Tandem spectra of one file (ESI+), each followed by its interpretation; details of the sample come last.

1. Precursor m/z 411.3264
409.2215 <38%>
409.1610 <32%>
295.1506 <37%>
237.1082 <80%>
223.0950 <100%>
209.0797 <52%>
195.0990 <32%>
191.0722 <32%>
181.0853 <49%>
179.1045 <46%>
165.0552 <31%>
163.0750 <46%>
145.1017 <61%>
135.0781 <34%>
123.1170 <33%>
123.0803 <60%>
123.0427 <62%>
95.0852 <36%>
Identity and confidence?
Tentative composition C28H43O2+. This scan alone may not settle the call. Much of the strong signal is not assigned to this ion. It comes off at 368 s.

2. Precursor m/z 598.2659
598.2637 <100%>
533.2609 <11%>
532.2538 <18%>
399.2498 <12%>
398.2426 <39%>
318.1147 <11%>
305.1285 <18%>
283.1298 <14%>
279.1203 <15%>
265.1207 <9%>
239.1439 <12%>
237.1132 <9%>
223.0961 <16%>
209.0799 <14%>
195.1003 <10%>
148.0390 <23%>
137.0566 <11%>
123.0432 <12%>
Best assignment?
Likely formula C32H39NO10 ([M+H]+, ion C32H40NO10+). This scan alone may not settle the call. It comes off at 265 s.
Possible structures for C32H39NO10 [M+H]+ (probability): Pyripyropene B, CCC(=O)OCC1(C)C(OC(C)=O)CCC2(C)C1CC(OC(C)=O)C1(C)Oc3cc(-c4cccnc4)oc(=O)c3C(O)C21 15%; Pyripyropene D, CCC(=O)OC1CCC2(C)C(CC(OC(C)=O)C3(C)Oc4cc(-c5cccnc5)oc(=O)c4C(O)C23)C1(C)COC(C)=O 11%; Pyripyropene C, CCC(=O)OC1CC2C(C)(COC(C)=O)C(OC(C)=O)CCC2(C)C2C(O)c3c(cc(-c4cccnc4)oc3=O)OC12C 5%; COC1c2c(cc(-c3cccnc3)oc2=O)OC2(C)C(OC(C)=O)CC3C(C)(COC(C)=O)C(OC(C)=O)CCC3(C)C12 4%; CCC(=O)OCC1(COC(C)=O)C(OC(C)=O)CCC2(C)C3C(O)c4c(cc(-c5cccnc5)oc4=O)OC3(C)CCC21 4%; none of these 61%
Assigned peaks: 148.0390 C8H6NO2+; 195.1003 C11H15O3+; 209.0799 C11H13O4+; 223.0961 C12H15O4+; 237.1132 C13H17O4+; 239.1439 C17H19O+; 265.1207 C18H17O2+; 318.1147 C20H16NO3+; 399.2498 C25H35O4+; 532.2538 C28H38NO9+; 598.2637 C32H40NO10+ precursor

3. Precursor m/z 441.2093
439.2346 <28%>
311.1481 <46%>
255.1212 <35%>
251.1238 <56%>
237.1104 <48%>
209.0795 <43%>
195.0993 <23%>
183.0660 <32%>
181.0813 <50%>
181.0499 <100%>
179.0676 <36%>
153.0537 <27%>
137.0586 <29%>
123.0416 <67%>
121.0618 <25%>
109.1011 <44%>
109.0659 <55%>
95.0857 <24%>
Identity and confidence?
Tentative composition C20H34NaO9+. It comes off at 374 s.
Assigned peaks: 95.0857 C7H11+; 109.0659 C7H9O+; 109.1011 C8H13+; 121.0618 C6H10NaO+; 153.0537 C8H9O3+; 179.0676 C8H12NaO3+; 181.0499 C9H9O4+; 183.0660 C9H11O4+; 195.0993 C9H16NaO3+; 251.1238 C12H20NaO4+

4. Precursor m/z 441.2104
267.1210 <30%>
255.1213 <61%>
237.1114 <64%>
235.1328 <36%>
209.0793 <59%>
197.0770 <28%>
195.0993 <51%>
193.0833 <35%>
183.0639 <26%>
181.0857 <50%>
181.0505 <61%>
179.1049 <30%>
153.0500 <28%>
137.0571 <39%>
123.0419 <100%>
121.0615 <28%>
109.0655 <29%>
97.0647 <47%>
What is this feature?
Likely formula C20H34O9 ([M+Na]+, ion C20H34NaO9+). This scan alone may not settle the call. It comes off at 394 s.
Assigned peaks: 97.0647 C6H9O+; 109.0655 C7H9O+; 121.0615 C6H10NaO+; 137.0571 C6H10NaO2+; 179.1049 C9H16NaO2+; 181.0505 C9H9O4+; 181.0857 C10H13O3+; 193.0833 C9H14NaO3+; 195.0993 C9H16NaO3+; 197.0770 C8H14NaO4+; 235.1328 C14H19O3+

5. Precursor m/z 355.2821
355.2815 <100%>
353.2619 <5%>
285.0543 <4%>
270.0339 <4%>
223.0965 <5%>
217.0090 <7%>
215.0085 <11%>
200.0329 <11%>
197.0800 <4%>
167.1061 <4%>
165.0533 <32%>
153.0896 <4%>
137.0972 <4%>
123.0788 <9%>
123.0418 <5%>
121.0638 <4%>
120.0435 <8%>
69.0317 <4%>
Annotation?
Tentative composition C21H39O4+. This scan alone may not settle the call. It comes off at 332 s.

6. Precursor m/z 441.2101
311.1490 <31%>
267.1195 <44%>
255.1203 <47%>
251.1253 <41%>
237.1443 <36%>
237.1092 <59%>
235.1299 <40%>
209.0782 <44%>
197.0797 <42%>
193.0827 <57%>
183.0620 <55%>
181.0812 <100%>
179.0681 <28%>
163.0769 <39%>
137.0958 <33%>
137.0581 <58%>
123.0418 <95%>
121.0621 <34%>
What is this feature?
Likely formula C20H34O9 ([M+Na]+, ion C20H34NaO9+). This scan alone may not settle the call. It comes off at 388 s.
Assigned peaks: 121.0621 C6H10NaO+; 137.0581 C6H10NaO2+; 137.0958 C9H13O+; 179.0681 C8H12NaO3+; 183.0620 C7H12NaO4+; 193.0827 C9H14NaO3+; 209.0782 C9H14NaO4+; 235.1299 C12H20NaO3+; 237.1092 C11H18NaO4+; 237.1443 C12H22NaO3+; 251.1253 C12H20NaO4+; 255.1203 C11H20NaO5+; 267.1195 C12H20NaO5+

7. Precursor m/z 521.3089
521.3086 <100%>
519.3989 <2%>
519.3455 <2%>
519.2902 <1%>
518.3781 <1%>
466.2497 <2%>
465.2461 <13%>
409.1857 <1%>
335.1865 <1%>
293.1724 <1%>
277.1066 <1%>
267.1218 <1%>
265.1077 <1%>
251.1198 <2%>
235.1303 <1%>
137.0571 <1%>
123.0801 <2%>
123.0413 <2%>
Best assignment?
Likely formula C27H46O8 ([M+Na]+, ion C27H46NaO8+). This scan alone may not settle the call. It comes off at 379 s.
Assigned peaks: 123.0801 C8H11O+; 137.0571 C6H10NaO2+; 235.1303 C12H20NaO3+; 265.1077 C14H17O5+; 293.1724 C15H26NaO4+; 335.1865 C19H27O5+; 409.1857 C19H30NaO8+; 465.2461 C23H38NaO8+; 521.3086 C27H46NaO8+ precursor

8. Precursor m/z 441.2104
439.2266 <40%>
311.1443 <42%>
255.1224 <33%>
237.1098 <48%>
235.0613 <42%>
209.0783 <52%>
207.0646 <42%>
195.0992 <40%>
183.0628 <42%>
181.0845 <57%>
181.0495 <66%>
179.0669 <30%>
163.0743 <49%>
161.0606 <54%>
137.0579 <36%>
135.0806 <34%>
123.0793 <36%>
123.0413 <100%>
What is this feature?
Likely formula C20H34O9 ([M+Na]+, ion C20H34NaO9+). This scan alone may not settle the call. It comes off at 382 s.
Assigned peaks: 135.0806 C9H11O+; 137.0579 C6H10NaO2+; 161.0606 C10H9O2+; 179.0669 C8H12NaO3+; 181.0495 C9H9O4+; 181.0845 C8H14NaO3+; 183.0628 C7H12NaO4+; 195.0992 C9H16NaO3+; 209.0783 C9H14NaO4+; 235.0613 C12H11O5+; 237.1098 C11H18NaO4+; 311.1443 C14H24NaO6+

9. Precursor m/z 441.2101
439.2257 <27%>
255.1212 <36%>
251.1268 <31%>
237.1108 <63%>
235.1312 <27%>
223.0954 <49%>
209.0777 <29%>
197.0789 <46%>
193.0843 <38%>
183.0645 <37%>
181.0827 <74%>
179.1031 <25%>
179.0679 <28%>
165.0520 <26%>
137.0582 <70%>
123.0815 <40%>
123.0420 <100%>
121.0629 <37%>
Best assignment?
Likely formula C20H34O9 ([M+Na]+, ion C20H34NaO9+). This scan alone may not settle the call. It comes off at 387 s.
Assigned peaks: 121.0629 C6H10NaO+; 123.0815 C8H11O+; 137.0582 C6H10NaO2+; 165.0520 C7H10NaO3+; 179.0679 C8H12NaO3+; 179.1031 C9H16NaO2+; 181.0827 C8H14NaO3+; 183.0645 C9H11O4+; 193.0843 C9H14NaO3+; 197.0789 C8H14NaO4+; 209.0777 C9H14NaO4+

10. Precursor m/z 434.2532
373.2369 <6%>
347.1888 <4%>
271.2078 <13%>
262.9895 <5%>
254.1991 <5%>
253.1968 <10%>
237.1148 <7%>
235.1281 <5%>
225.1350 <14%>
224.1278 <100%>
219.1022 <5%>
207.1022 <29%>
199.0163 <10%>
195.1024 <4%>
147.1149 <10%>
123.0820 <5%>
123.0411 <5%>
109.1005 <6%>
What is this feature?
Tentative composition C24H36NO6+. It comes off at 298 s.
Assigned peaks: 109.1005 C8H13+; 195.1024 C11H15O3+; 207.1022 C12H15O3+; 219.1022 C13H15O3+; 224.1278 C12H18NO3+; 225.1350 C9H21O6+; 253.1968 C19H25+; 271.2078 C19H27O+; 373.2369 C23H33O4+

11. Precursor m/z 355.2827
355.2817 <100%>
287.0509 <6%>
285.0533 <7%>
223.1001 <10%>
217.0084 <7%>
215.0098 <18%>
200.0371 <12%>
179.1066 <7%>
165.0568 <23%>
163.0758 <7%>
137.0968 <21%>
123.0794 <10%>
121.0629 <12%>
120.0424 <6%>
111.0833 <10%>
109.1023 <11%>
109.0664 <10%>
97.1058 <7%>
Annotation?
Tentative composition C21H39O4+. This scan alone may not settle the call. It comes off at 335 s.

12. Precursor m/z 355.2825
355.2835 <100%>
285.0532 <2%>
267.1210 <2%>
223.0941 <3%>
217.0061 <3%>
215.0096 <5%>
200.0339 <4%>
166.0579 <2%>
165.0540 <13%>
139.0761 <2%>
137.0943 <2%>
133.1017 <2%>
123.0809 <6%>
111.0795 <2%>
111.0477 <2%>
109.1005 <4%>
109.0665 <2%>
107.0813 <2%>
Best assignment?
Composition C21H39O4+; not identified further. This scan alone may not settle the call. It comes off at 340 s.

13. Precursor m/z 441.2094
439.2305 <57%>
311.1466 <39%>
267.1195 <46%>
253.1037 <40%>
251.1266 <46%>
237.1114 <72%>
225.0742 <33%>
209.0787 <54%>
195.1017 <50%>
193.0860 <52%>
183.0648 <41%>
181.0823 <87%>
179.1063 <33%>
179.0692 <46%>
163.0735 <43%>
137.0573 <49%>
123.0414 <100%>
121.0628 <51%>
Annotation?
Likely formula C20H34O9 ([M+Na]+, ion C20H34NaO9+). This scan alone may not settle the call. It comes off at 391 s.
Assigned peaks: 121.0628 C6H10NaO+; 137.0573 C6H10NaO2+; 163.0735 C8H12NaO2+; 179.1063 C11H15O2+; 181.0823 C8H14NaO3+; 183.0648 C9H11O4+; 193.0860 C11H13O3+; 195.1017 C11H15O3+; 209.0787 C9H14NaO4+; 253.1037 C11H18NaO5+; 267.1195 C12H20NaO5+

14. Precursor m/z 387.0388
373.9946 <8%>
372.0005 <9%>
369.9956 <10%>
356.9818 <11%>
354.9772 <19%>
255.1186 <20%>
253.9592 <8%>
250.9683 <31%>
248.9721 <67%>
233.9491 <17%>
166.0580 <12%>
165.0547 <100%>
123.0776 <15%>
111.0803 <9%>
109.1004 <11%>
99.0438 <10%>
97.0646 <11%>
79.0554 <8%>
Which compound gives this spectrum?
Likely formula C17H16Cl2O6 ([M+H]+, ion C17H17Cl2O6+). It comes off at 283 s.
Possible structures for C17H16Cl2O6 [M+H]+ (probability): Griseophenone I, COc1cc(O)cc(C)c1C(=O)c1c(O)c(Cl)c(OC)c(Cl)c1OC 39%; 5-chlorogriseofulvin, COC1=CC(=O)CC(C)C12Oc1c(Cl)c(OC)c(Cl)c(OC)c1C2=O 4%; none of these 57%
Assigned peaks: 79.0554 C6H7+; 97.0646 C6H9O+; 99.0438 C5H7O2+; 109.1004 C8H13+; 111.0803 C7H11O+; 165.0547 C9H9O3+; 248.9721 C9H7Cl2O4+; 250.9683 C12H5Cl2O2+

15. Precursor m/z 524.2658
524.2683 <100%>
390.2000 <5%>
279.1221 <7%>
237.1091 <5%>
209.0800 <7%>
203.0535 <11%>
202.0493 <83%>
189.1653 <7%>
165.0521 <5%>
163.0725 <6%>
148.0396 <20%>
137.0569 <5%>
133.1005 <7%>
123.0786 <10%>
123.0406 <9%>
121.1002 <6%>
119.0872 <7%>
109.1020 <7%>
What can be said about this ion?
Tentatively Pyripyropene R, CCC(=O)OC1CCC2(C)C3Cc4c(cc(-c5cccnc5)oc4=O)OC3(C)CCC2C1(C)COC(C)=O or a related isomer (C30H37NO7, [M+H]+). It comes off at 286 s.
Possible structures (probability): Pyripyropene R, CCC(=O)OC1CCC2(C)C3Cc4c(cc(-c5cccnc5)oc4=O)OC3(C)CCC2C1(C)COC(C)=O as [M+H]+ 36%; Pyripyropene P, CCC(=O)OCC1(C)C(OC(C)=O)CCC2(C)C3Cc4c(cc(-c5cccnc5)oc4=O)OC3(C)CCC12 as [M+H]+ 32%; CCCCC(=O)OC1CC2C(C)(CO)C(O)CCC2(C)C2C(O)c3c(cc(-c4cccnc4)oc3=O)OC12C as [M+H-H2O]+ 6%; none of these 26%
Assigned peaks: 109.1020 C8H13+; 121.1002 C9H13+; 133.1005 C10H13+; 148.0396 C8H6NO2+; 189.1653 C14H21+; 202.0493 C11H8NO3+; 209.0800 C11H13O4+; 279.1221 C15H19O5+; 524.2683 C30H38NO7+ precursor

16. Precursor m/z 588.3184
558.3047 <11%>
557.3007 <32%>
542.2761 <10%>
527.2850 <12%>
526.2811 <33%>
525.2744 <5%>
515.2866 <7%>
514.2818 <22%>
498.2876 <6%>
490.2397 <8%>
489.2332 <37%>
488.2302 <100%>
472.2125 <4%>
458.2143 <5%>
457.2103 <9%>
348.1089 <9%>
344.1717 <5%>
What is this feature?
Tentative formulas, best first: C32H46NO9+ 0.18. Precursor loses C2H6O to 542.2761. It comes off at 257 s.

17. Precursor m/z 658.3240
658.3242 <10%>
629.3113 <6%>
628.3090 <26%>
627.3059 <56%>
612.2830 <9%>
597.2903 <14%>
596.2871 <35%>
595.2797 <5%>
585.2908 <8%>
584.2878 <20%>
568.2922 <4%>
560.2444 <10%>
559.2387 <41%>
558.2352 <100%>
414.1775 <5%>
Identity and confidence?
Tentative formulas, best first: C35H48NO11+ 0.22. It comes off at 264 s.

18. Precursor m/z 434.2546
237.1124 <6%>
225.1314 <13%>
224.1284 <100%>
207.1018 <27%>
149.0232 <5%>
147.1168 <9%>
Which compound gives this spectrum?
Tentative composition C24H36NO6+. It comes off at 294 s.
Assigned peaks: 147.1168 C11H15+; 149.0232 C8H5O3+; 207.1018 C12H15O3+; 224.1284 C12H18NO3+; 237.1124 C13H17O4+

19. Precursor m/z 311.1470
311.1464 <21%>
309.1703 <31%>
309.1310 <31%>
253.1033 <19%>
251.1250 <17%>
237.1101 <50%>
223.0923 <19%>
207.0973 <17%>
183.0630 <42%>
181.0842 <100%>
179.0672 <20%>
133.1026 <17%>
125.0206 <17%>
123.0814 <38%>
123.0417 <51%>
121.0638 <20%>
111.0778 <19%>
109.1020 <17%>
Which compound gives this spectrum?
Tentative composition C16H23O6+. This scan alone may not settle the call. Much of the strong signal is not assigned to this ion. It comes off at 398 s.

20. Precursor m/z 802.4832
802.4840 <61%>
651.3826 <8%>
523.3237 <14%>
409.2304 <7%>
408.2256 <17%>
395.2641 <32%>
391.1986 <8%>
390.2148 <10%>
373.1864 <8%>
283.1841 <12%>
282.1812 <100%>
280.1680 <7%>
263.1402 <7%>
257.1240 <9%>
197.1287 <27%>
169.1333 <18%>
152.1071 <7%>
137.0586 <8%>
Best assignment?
Tentative composition C39H64N9O9+. It comes off at 311 s.
Assigned peaks: 152.1071 C9H14NO+; 169.1333 C9H17N2O+; 197.1287 C10H17N2O2+; 263.1402 C14H19N2O3+; 282.1812 C14H24N3O3+; 802.4840 C39H64N9O9+ precursor

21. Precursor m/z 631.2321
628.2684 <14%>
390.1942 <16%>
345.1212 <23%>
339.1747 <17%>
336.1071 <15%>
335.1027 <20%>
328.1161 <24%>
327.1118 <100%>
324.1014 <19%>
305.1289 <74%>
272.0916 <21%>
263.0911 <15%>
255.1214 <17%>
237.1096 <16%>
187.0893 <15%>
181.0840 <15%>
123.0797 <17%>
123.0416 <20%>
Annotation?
Tentative composition C38H32N4NaO4+. This ion alone may not settle the call. It comes off at 267 s.
Assigned peaks: 123.0797 C8H11O+; 181.0840 C8H14NaO3+; 255.1214 C12H16N4NaO+

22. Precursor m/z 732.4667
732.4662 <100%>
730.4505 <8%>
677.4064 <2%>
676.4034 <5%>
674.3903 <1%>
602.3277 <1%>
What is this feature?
Tentative formulas, best first: C39H67NNaO10+ 0.22. Precursor loses C4H8 to 676.4034. It comes off at 397 s.

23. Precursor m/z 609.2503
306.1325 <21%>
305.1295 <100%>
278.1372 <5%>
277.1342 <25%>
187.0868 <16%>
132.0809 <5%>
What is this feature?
Tentative composition C38H33N4O4+. Likely class: Diazines. It comes off at 266 s.
Assigned peaks: 132.0809 C9H10N+; 187.0868 C11H11N2O+; 277.1342 C18H17N2O+; 305.1295 C19H17N2O2+

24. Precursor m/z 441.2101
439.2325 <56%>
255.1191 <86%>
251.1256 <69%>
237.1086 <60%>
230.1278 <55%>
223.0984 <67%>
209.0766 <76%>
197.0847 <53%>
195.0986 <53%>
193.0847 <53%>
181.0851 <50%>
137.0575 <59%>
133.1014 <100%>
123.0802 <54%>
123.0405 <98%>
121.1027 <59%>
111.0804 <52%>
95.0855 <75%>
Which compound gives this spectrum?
Likely formula C20H34O9 ([M+Na]+, ion C20H34NaO9+). This scan alone may not settle the call. It comes off at 367 s.
Assigned peaks: 95.0855 C7H11+; 111.0804 C7H11O+; 123.0802 C8H11O+; 133.1014 C10H13+; 137.0575 C6H10NaO2+; 181.0851 C10H13O3+; 195.0986 C9H16NaO3+; 223.0984 C12H15O4+; 237.1086 C11H18NaO4+; 251.1256 C12H20NaO4+; 255.1191 C11H20NaO5+

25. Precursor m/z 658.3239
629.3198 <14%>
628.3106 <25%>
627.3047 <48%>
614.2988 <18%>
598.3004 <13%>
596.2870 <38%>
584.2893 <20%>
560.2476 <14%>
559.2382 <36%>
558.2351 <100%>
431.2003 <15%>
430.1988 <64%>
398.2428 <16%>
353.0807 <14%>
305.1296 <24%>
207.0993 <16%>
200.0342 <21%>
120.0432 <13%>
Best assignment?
Precursor loses CH2O to 628.3106, C2H4O2 to 598.3004. It comes off at 266 s.

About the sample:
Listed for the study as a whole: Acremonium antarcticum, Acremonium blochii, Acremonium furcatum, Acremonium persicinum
Acquired on: impact HD
Preparation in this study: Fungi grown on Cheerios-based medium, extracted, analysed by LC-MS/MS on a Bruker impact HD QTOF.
Medium: Cheerios-based medium
Method: LC-MS/MS, Bruker impact HD
Dataset: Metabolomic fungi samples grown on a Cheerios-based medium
Tags: Metabolomic, fungi, Microbes, Cheerios
